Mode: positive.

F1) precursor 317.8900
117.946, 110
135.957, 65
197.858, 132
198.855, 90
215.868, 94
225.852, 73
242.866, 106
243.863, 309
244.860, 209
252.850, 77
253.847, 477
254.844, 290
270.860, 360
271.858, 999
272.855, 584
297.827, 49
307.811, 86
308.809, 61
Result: Reads as inorganic or metal-containing ion. (p = 0.80). RT 11.9 min.

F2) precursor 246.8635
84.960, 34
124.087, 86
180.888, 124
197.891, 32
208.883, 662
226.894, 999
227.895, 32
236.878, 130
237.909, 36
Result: Reads as inorganic or metal-containing ion. (p = 0.80). RT 12.0 min.

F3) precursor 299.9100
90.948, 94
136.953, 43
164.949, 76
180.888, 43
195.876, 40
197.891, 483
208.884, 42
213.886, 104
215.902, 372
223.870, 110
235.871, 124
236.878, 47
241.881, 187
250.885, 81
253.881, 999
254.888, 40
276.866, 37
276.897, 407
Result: Reads as inorganic or metal-containing ion. (p = 0.80). RT 12.0 min.

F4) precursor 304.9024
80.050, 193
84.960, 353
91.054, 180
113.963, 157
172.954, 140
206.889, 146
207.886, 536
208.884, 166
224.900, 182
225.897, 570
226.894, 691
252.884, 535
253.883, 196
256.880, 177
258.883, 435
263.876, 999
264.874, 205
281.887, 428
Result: Reads as inorganic or metal-containing ion. (p = 0.80). RT 11.9 min.

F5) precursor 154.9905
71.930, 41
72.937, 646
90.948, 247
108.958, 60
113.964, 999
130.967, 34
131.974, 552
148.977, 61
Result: Reads as inorganic or metal-containing ion. (p = 0.80). RT 12.2 min.

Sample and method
Acquired on: Q Exactive
Study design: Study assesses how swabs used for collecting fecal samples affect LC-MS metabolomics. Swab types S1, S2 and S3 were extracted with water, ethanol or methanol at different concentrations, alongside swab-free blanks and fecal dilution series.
Run type: blank
Method: C18 RP-UHPLC Q Exactive positive
Data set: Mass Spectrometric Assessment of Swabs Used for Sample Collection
